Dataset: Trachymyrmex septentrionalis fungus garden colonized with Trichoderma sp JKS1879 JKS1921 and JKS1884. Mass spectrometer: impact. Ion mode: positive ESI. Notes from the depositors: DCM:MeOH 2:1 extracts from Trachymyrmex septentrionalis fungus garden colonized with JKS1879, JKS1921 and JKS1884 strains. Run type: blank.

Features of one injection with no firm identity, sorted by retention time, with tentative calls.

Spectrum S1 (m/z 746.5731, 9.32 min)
data = [(109.107, 14), (167.987, 10), (184.075, 64), (265.246, 18), (267.268, 10, "C18H35O+"), (339.290, 11, "C21H39O3+"), (603.523, 11), (605.548, 100), (606.554, 34), (744.586, 10)]
Interpretation: Tentative composition C41H81NO8P+.

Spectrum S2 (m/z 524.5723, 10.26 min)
data = [(268.302, 52, "C18H38N+"), (269.304, 12), (270.279, 10, "C17H36NO+"), (272.300, 13), (296.333, 46, "C20H42N+"), (297.339, 10), (300.329, 14, "C19H42NO+"), (506.573, 14, "C35H72N+ (loss of H2O)"), (522.597, 100), (524.579, 96, "C35H74NO+ precursor")]
Interpretation: Ion C35H74NO+, likely [M+H]+ of C35H73NO; structure open.

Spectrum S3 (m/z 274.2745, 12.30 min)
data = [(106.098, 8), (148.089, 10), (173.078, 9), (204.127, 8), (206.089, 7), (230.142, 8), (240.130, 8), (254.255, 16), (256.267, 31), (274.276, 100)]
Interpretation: The ion is C16H36NO2+. This scan alone may not settle the call.
